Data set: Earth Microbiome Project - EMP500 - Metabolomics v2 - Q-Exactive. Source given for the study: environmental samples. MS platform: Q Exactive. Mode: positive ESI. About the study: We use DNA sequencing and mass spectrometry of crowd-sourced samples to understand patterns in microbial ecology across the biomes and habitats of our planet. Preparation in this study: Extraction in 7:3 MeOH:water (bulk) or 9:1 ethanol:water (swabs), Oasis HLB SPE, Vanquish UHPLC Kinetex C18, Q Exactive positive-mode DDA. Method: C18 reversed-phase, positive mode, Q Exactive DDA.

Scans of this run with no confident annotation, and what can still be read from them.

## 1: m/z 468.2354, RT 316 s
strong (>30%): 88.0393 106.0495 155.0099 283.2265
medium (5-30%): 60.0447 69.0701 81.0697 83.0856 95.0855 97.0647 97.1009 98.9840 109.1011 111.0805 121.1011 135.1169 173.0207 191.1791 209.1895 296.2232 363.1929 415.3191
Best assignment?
Tentatively the lipid LPS 14:1 (C20H38NO9P, [M+H]+). Estimated probability 0.59.
Fragment ions: 60.0447 C2H6NO+; 69.0701 C5H9+; 81.0697 C6H9+; 83.0856 C6H11+; 88.0393 C3H6NO2+; 95.0855 C7H11+; 97.0647 C6H9O+; 97.1009 C7H13+; 98.9840 H4O4P+; 106.0495 C3H8NO3+; 109.1011 C8H13+; 111.0805 C7H11O+; 121.1011 C9H13+; 135.1169 C10H15+; 155.0099 C3H8O5P+; 173.0207 C3H10O6P+; 191.1791 C14H23+; 209.1895 C14H25O+; 283.2265 C17H31O3+; 363.1929 C17H32O6P+

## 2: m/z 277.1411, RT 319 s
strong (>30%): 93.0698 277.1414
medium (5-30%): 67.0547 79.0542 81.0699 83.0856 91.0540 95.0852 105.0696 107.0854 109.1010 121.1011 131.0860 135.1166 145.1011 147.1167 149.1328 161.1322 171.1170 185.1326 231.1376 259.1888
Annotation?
Ion C14H22NaO4+, likely [M+Na]+ of C14H22O4; structure open. Estimated probability 0.86.
Fragment ions: 67.0547 C5H7+; 79.0542 C6H7+; 81.0699 C6H9+; 83.0856 C6H11+; 91.0540 C7H7+; 93.0698 C7H9+; 95.0852 C7H11+; 105.0696 C8H9+; 107.0854 C8H11+; 109.1010 C8H13+; 121.1011 C9H13+; 131.0860 C10H11+; 135.1166 C10H15+; 145.1011 C11H13+; 147.1167 C11H15+; 149.1328 C11H17+; 161.1322 C12H17+; 171.1170 C13H15+; 185.1326 C14H17+; 277.1414 precursor

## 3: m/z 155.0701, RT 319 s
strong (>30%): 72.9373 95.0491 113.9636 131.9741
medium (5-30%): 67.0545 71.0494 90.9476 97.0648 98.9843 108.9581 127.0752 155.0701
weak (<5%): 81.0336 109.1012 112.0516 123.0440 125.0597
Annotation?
Ion formula C8H11O3+; adduct and structure open. Much of the strong signal is not assigned to this ion.

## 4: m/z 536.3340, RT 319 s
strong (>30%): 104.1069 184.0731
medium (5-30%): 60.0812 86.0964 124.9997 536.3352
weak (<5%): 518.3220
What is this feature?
Tentatively the lipid LPC 18:2;O (C26H50NO8P, [M+H]+). Estimated probability 0.95.
Fragment ions: 60.0812 C3H10N+; 86.0964 C5H12N+; 104.1069 C5H14NO+; 124.9997 C2H6O4P+; 184.0731 C5H15NO4P+; 518.3220 C26H49NO7P+; 536.3352 precursor

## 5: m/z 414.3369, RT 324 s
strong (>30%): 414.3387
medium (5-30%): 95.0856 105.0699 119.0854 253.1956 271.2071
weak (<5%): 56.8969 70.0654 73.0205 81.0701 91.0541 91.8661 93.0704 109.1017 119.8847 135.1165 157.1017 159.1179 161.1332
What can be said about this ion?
Ion C27H44NO2+, likely [M+H]+ of C27H43NO2; structure open. Class: Steroids and steroid derivatives. Estimated probability 0.82.
Fragment ions: 70.0654 C4H8N+; 81.0701 C6H9+; 91.0541 C7H7+; 93.0704 C7H9+; 95.0856 C7H11+; 105.0699 C8H9+; 109.1017 C8H13+; 119.0854 C9H11+; 135.1165 C10H15+; 157.1017 C12H13+; 161.1332 C12H17+; 253.1956 C19H25+; 414.3387 precursor
Possible structures for C27H43NO2 [M+H]+ (probability): Solasodine, CC1CCC2(NC1)OC1CC3C4CC=C5CC(O)CCC5(C)C4CCC3(C)C1C2C: 0.23; CC1CCC2(NC1)OC1CC3C4CC=C5CC(O)CCC5(C)C4CCC3C1(C)C2C: 0.10; CC1CCC2(NC1)OC1CC3C4CCC5CC(O)=CCC5(C)C4CCC3(C)C1C2C: 0.05; CC1CCNC2(C1)OC1CC3C4CC=C5CC(O)CCC5(C)C4CCC3(C)C1C2C: 0.04; none of these: 0.58

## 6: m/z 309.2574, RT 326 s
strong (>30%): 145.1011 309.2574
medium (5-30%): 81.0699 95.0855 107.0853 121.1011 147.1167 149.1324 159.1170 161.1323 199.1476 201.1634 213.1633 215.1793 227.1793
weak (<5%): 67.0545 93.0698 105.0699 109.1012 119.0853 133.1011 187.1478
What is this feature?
Tentative composition C23H33+. The call may need more than this one scan. Estimated probability 0.66.
Fragment ions: 67.0545 C5H7+; 81.0699 C6H9+; 93.0698 C7H9+; 95.0855 C7H11+; 105.0699 C8H9+; 107.0853 C8H11+; 109.1012 C8H13+; 119.0853 C9H11+; 121.1011 C9H13+; 133.1011 C10H13+; 145.1011 C11H13+; 147.1167 C11H15+; 149.1324 C11H17+; 159.1170 C12H15+; 161.1323 C12H17+; 187.1478 C14H19+; 199.1476 C15H19+; 201.1634 C15H21+; 213.1633 C16H21+; 215.1793 C16H23+; 227.1793 C17H23+; 309.2574 precursor

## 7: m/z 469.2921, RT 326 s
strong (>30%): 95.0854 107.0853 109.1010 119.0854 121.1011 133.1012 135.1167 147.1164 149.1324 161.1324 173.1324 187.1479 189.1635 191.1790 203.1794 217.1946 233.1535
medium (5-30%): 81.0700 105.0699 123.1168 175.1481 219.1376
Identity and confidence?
Small ions: 173.1324 C13H17+, 161.1324 C12H17+, 149.1324 C11H17+, 147.1164 C11H15+, 135.1167 C10H15+, 133.1012 C10H13+, 123.1168 C9H15+, 121.1011 C9H13+, 119.0854 C9H11+, 109.1010 C8H13+, 107.0853 C8H11+, 105.0699 C8H9+, 95.0854 C7H11+, 81.0700 C6H9+. No confident formula. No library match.

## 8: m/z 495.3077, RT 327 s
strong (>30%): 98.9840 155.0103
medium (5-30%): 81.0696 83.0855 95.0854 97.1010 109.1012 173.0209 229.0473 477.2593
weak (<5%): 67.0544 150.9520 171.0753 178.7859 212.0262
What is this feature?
Ion C24H48O8P+, likely [M+H]+ of C24H47O8P; structure open. Class: Glycerophospholipids. Estimated probability 0.99.
Fragment ions: 67.0544 C5H7+; 81.0696 C6H9+; 83.0855 C6H11+; 95.0854 C7H11+; 97.1010 C7H13+; 98.9840 H4O4P+; 109.1012 C8H13+; 155.0103 C3H8O5P+; 173.0209 C3H10O6P+; 229.0473 C6H14O7P+

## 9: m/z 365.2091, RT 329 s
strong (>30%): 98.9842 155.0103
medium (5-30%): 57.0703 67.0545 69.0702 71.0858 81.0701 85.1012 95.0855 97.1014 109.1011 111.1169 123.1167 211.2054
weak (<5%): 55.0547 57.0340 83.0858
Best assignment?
Tentative composition C17H34O6P+. Estimated probability 0.61.
Fragment ions: 57.0703 C4H9+; 67.0545 C5H7+; 69.0702 C5H9+; 71.0858 C5H11+; 81.0701 C6H9+; 83.0858 C6H11+; 85.1012 C6H13+; 95.0855 C7H11+; 97.1014 C7H13+; 98.9842 H4O4P+; 109.1011 C8H13+; 111.1169 C8H15+; 123.1167 C9H15+; 155.0103 C3H8O5P+; 211.2054 C14H27O+

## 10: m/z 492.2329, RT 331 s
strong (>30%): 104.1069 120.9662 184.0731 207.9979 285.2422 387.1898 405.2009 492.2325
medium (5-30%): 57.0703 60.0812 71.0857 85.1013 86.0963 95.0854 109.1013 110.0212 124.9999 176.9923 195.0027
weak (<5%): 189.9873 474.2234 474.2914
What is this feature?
Tentatively the lipid LPS 14:0 (C20H40NO9P, [M+Na]+). Estimated probability 0.66.
Fragment ions: 57.0703 C4H9+; 60.0812 C3H10N+; 71.0857 C5H11+; 85.1013 C6H13+; 86.0963 C5H12N+; 95.0854 C7H11+; 104.1069 C5H14NO+; 109.1013 C8H13+; 110.0212 C3H5NNaO2+; 176.9923 C3H7NaO5P+; 189.9873 C3H6NNaO5P+; 195.0027 C3H9NaO6P+; 207.9979 C3H8NNaO6P+; 285.2422 C17H33O3+; 387.1898 C17H33NaO6P+; 405.2009 C17H35NaO7P+; 474.2234 C20H38NNaO8P+; 492.2325 precursor

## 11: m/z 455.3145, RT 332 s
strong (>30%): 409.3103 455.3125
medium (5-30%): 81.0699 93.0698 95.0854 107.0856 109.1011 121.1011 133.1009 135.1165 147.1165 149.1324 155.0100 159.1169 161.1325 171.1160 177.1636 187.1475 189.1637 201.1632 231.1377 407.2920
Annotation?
Small ions: 161.1325 C12H17+, 159.1169 C12H15+, 149.1324 C11H17+, 147.1165 C11H15+, 135.1165 C10H15+, 133.1009 C10H13+, 121.1011 C9H13+, 109.1011 C8H13+, 107.0856 C8H11+, 95.0854 C7H11+, 93.0698 C7H9+, 81.0699 C6H9+. No confident formula. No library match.

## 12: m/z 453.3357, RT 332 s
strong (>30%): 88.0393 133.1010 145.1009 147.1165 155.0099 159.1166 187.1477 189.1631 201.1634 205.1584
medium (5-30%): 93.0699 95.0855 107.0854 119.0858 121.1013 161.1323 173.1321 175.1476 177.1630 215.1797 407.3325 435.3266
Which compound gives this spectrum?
Ion formula C30H45O3+; adduct and structure open. Class: Prenol lipids. Estimated probability 1.00.
Fragment ions: 93.0699 C7H9+; 95.0855 C7H11+; 107.0854 C8H11+; 119.0858 C9H11+; 121.1013 C9H13+; 133.1010 C10H13+; 145.1009 C11H13+; 147.1165 C11H15+; 159.1166 C12H15+; 161.1323 C12H17+; 173.1321 C13H17+; 175.1476 C13H19+; 177.1630 C13H21+; 187.1477 C14H19+; 189.1631 C14H21+; 201.1634 C15H21+; 205.1584 C14H21O+; 215.1797 C16H23+; 435.3266 C30H43O2+

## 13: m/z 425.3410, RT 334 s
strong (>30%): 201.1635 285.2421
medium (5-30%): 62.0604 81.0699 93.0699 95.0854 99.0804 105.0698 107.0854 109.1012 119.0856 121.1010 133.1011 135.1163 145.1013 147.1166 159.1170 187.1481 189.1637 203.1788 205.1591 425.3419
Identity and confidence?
Ion formula C29H45O2+; adduct and structure open. Estimated probability 0.97.
Fragment ions: 81.0699 C6H9+; 93.0699 C7H9+; 95.0854 C7H11+; 99.0804 C6H11O+; 105.0698 C8H9+; 107.0854 C8H11+; 109.1012 C8H13+; 119.0856 C9H11+; 121.1010 C9H13+; 133.1011 C10H13+; 135.1163 C10H15+; 145.1013 C11H13+; 147.1166 C11H15+; 159.1170 C12H15+; 187.1481 C14H19+; 189.1637 C14H21+; 201.1635 C15H21+; 203.1788 C15H23+; 205.1591 C14H21O+; 425.3419 precursor

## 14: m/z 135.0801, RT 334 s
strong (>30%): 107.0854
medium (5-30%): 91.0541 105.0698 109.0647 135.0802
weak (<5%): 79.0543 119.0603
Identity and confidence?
Ion C9H11O+, likely [M+H]+ of C9H10O; structure open. Class: Benzene and substituted derivatives. Estimated probability 0.88.
Fragment ions: 91.0541 C7H7+; 105.0698 C8H9+; 107.0854 C8H11+; 109.0647 C7H9O+; 135.0802 precursor
Possible structures for C9H10O [M+H]+ (probability): 3,4-Dimethylbenzaldehyde, Cc1ccc(C=O)cc1C: 0.15; 2,4-Dimethylbenzaldehyde, Cc1ccc(C=O)c(C)c1: 0.07; 3,5-Dimethylbenzaldehyde, Cc1cc(C)cc(C=O)c1: 0.04; none of these: 0.74

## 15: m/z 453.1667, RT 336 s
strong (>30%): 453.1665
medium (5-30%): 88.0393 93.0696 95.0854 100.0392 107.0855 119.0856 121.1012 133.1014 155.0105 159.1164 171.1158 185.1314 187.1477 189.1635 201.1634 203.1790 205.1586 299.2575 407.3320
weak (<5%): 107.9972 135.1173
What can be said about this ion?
Tentative composition C24H30KO6+. Estimated probability 0.66.
Fragment ions: 93.0696 C7H9+; 95.0854 C7H11+; 107.0855 C8H11+; 119.0856 C9H11+; 121.1012 C9H13+; 133.1014 C10H13+; 135.1173 C10H15+; 155.0105 C5H8KO3+; 159.1164 C12H15+; 171.1158 C13H15+; 187.1477 C14H19+; 189.1635 C14H21+; 201.1634 C15H21+; 203.1790 C15H23+; 205.1586 C14H21O+; 453.1665 precursor

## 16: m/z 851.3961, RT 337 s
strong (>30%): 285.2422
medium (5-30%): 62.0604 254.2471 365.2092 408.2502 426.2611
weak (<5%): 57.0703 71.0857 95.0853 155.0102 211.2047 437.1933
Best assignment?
Tentatively Eplerenone, COC(=O)C1C=C2CC(=O)CCC2(C)C23OC2CC2(C)C(CCC24CCC(=O)O4)C13 or a related isomer (C24H30O6, [2M+Na]+). Another ion of the same compound would help confirm this. Estimated probability 0.57.
Fragment ions: 285.2422 C17H33O3+; 365.2092 C22H30NaO3+; 408.2502 C23H36O6+•; 426.2611 C23H38O7+•

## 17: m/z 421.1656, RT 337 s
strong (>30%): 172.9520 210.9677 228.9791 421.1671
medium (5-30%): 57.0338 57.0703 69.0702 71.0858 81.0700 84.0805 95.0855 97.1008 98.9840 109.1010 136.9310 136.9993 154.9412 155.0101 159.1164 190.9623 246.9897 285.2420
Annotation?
Small ions: 159.1164 C12H15+, 109.1010 C8H13+, 97.1008 C7H13+, 95.0855 C7H11+, 84.0805 C5H10N+, 81.0700 C6H9+, 71.0858 C5H11+, 69.0702 C5H9+, 57.0703 C4H9+, 57.0338 C3H5O+. No confident formula. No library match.

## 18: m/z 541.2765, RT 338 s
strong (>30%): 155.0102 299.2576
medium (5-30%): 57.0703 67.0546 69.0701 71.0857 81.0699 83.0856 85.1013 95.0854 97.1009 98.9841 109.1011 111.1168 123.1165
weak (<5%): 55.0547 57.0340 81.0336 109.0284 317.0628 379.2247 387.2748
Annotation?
Tentatively the lipid LPI 15:0 (C24H47O12P, [M+H-H2O]+). Estimated probability 0.68.
Fragment ions: 57.0703 C4H9+; 67.0546 C5H7+; 69.0701 C5H9+; 71.0857 C5H11+; 81.0336 C5H5O+; 81.0699 C6H9+; 83.0856 C6H11+; 85.1013 C6H13+; 95.0854 C7H11+; 97.1009 C7H13+; 98.9841 H4O4P+; 109.1011 C8H13+; 111.1168 C8H15+; 123.1165 C9H15+; 155.0102 C3H8O5P+; 299.2576 C18H35O3+; 317.0628 C9H18O10P+; 379.2247 C18H36O6P+

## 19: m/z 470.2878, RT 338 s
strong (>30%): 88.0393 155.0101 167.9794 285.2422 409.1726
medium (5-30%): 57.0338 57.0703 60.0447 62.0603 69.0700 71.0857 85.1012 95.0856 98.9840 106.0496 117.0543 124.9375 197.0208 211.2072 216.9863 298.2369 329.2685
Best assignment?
Tentative composition C21H45NO8P+. This scan alone may not settle the call. Estimated probability 0.74.
Fragment ions: 57.0338 C3H5O+; 57.0703 C4H9+; 60.0447 C2H6NO+; 62.0603 C2H8NO+; 69.0700 C5H9+; 71.0857 C5H11+; 85.1012 C6H13+; 88.0393 C3H6NO2+; 95.0856 C7H11+; 98.9840 H4O4P+; 106.0496 C3H8NO3+; 117.0543 C5H9O3+; 155.0101 C3H8O5P+; 197.0208 C5H10O6P+; 285.2422 C17H33O3+; 298.2369 C17H32NO3+; 329.2685 C19H37O4+

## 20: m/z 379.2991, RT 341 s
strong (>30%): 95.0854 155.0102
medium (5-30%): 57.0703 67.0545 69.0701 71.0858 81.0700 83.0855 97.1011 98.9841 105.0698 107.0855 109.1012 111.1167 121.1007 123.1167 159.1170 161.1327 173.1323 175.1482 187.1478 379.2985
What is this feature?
Tentative composition C27H39O+. Another ion of the same compound would help confirm this. Estimated probability 0.86.
Fragment ions: 57.0703 C4H9+; 67.0545 C5H7+; 69.0701 C5H9+; 71.0858 C5H11+; 81.0700 C6H9+; 83.0855 C6H11+; 95.0854 C7H11+; 97.1011 C7H13+; 105.0698 C8H9+; 107.0855 C8H11+; 109.1012 C8H13+; 111.1167 C8H15+; 121.1007 C9H13+; 123.1167 C9H15+; 159.1170 C12H15+; 161.1327 C12H17+; 173.1323 C13H17+; 175.1482 C13H19+; 187.1478 C14H19+; 379.2985 precursor

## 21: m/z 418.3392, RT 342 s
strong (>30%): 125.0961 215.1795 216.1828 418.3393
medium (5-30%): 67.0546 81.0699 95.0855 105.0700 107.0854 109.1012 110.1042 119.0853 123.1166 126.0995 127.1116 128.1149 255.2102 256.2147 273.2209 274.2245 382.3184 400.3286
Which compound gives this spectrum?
Ion formula C27H45O3+; adduct and structure open. The selected precursor is its M+1 isotope peak. Estimated probability 0.93.

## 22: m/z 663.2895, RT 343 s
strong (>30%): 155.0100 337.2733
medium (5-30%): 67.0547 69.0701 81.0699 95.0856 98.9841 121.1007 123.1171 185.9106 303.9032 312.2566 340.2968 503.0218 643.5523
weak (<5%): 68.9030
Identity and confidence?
Small ions: 123.1171 C9H15+, 121.1007 C9H13+, 95.0856 C7H11+, 81.0699 C6H9+, 69.0701 C5H9+, 67.0547 C5H7+. No confident formula. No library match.
